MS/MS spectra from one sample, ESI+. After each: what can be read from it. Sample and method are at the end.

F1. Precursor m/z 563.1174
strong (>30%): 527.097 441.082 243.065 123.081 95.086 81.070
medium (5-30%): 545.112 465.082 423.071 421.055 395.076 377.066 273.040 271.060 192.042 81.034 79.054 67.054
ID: Ion C29H23O12+, likely [M+H]+ of C29H22O12; structure open. A better scan would help confirm this. (p = 0.86). Retention time: 5.1 min.
Annotated peaks: m/z 67.054 C5H7+; m/z 79.054 C6H7+; m/z 81.034 C5H5O+; m/z 81.070 C6H9+; m/z 95.086 C7H11+; m/z 123.081 C8H11O+; m/z 192.042 C10H8O4+•; m/z 243.065 C14H11O4+; m/z 271.060 C15H11O5+; m/z 273.040 C14H9O6+; m/z 377.066 C21H13O7+; m/z 395.076 C21H15O8+; m/z 421.055 C22H13O9+; m/z 423.071 C22H15O9+; m/z 441.082 C22H17O10+; m/z 465.082 C24H17O10+ (loss of C5H6O2); m/z 527.097 C29H19O10+ (loss of 2 H2O)

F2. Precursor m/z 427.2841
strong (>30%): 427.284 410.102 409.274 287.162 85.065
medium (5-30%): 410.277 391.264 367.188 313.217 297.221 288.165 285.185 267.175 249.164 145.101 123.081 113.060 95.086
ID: The ion is C27H39O4+. Likely class: Steroids and steroid derivatives. (p = 0.99). Retention time: 5.1 min.
Annotated peaks: m/z 85.065 C5H9O+; m/z 95.086 C7H11+; m/z 113.060 C6H9O2+; m/z 123.081 C8H11O+; m/z 145.101 C11H13+; m/z 249.164 C19H21+; m/z 267.175 C19H23O+; m/z 285.185 C19H25O2+; m/z 297.221 C21H29O+; m/z 313.217 C21H29O2+; m/z 391.264 C27H35O2+ (loss of 2 H2O); m/z 409.274 C27H37O3+ (loss of H2O); m/z 427.284 C27H39O4+ (precursor)

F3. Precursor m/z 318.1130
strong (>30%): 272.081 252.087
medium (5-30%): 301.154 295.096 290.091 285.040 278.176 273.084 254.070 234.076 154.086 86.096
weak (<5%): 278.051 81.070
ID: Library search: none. No confident formula. Fragments with one fitting formula: 154.086 C8H12NO2+, 86.096 C5H12N+. Retention time: 5.1 min.

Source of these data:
Organism or sample type: Alternaria
Instrument: Q Exactive
Preparation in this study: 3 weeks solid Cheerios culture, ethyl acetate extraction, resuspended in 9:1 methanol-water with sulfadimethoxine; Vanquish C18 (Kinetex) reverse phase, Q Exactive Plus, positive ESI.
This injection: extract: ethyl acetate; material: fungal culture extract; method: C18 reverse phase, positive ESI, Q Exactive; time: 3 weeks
Data set: Chemical and Genetic Fungal Diversity
MassIVE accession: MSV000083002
